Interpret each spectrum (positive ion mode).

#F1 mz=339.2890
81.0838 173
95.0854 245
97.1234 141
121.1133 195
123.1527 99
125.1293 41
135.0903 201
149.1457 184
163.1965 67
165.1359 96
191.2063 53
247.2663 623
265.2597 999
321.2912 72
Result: Ion formula C21H39O3+; adduct and structure open. This scan alone may not settle the call. RT = 23.5 min

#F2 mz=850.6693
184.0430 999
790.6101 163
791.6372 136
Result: C50H93NO7P+; most likely C50H92NO7P as [M+H]+. No structure assigned. This scan alone may not settle the call. RT = 23.1 min.
Fragment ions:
- 790.6101 C47H85NO6P+

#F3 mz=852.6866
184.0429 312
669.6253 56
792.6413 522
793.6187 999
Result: Ion formula probably C50H95NO7P+. This scan alone may not settle the call. Much of the strong signal is not assigned to this ion. RT = 23.5 min

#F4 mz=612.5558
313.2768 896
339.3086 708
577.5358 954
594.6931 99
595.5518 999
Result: Ion formula C37H74NO5+; adduct and structure open. Likely class: Glycerolipids. This scan alone may not settle the call. RT = 23.4 min.
Fragment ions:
- 313.2768 C22H35N+•

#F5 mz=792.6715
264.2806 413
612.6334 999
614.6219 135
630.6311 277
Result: Ion formula C48H90NO7+; adduct and structure open. This scan alone may not settle the call. RT = 23.6 min

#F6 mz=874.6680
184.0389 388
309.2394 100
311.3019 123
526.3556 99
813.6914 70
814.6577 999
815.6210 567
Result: Ion formula probably C52H93NO7P+. This scan alone may not settle the call. RT = 23.0 min

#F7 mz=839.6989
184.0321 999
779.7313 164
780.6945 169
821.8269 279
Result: Tentatively the lipid SM 44:3;O2 (C49H95N2O6P, [M+H]+). This scan alone may not settle the call. RT = 23.4 min

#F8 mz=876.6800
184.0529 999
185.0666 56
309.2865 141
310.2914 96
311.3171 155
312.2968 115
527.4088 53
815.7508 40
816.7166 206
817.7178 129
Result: Tentatively the lipid PC O-44:6 (C52H94NO7P, [M+H]+). This scan alone may not settle the call. RT = 23.0 min

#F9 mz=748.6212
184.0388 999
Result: Ion formula probably C42H87NO7P+. This scan alone may not settle the call. RT = 23.0 min

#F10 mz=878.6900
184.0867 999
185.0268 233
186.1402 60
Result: Tentatively the lipid PC O-44:6 (C52H94NO7P, [M+H]+). The selected precursor is its M+2 isotope peak. RT = 23.2 min

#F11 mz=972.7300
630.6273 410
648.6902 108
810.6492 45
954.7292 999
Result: Ion formula probably C54H102NO13+. This scan alone may not settle the call. RT = 23.1 min

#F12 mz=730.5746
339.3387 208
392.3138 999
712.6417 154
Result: Ion formula C41H81NO7P+; adduct and structure open. This scan alone may not settle the call. RT = 23.1 min

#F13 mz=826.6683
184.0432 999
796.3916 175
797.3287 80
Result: C48H93NO7P+; most likely C48H94NO8P as [M+H-H2O]+. No structure assigned. RT = 23.2 min

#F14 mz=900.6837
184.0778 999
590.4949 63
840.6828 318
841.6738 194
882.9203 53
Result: Ion formula probably C54H95NO7P+. This scan alone may not settle the call. RT = 22.9 min

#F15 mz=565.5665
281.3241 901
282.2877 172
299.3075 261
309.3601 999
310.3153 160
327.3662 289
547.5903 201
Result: Ion formula C36H73N2O2+; adduct and structure open. This scan alone may not settle the call. Much of the strong signal is not assigned to this ion. RT = 22.9 min

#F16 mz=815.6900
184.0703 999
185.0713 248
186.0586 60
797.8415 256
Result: Ion formula probably C47H94N2O6P+. The selected precursor is its M+2 isotope peak. RT = 23.4 min

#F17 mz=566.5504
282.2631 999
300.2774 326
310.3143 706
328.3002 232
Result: Ion formula probably C36H72NO3+. This scan alone may not settle the call. Much of the strong signal is not assigned to this ion. RT = 23.6 min

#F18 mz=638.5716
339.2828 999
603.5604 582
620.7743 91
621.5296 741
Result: Ion formula probably C39H76NO5+. RT = 23.5 min

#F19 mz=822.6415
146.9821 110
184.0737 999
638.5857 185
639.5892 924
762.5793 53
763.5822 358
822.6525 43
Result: Tentatively the lipid PC O-40:5 (C48H88NO7P, [M+H]+). RT = 22.9 min.
Fragment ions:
- 762.5793 C45H81NO6P+
- 639.5892 C47H75+
- 638.5857 C43H76NO2+
- 184.0737 C5H15NO4P+

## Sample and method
Acquired on: LTQ Velos ETD
Method: LC-MS/MS lipidomics, positive mode
Run type: pooled QC
Dataset: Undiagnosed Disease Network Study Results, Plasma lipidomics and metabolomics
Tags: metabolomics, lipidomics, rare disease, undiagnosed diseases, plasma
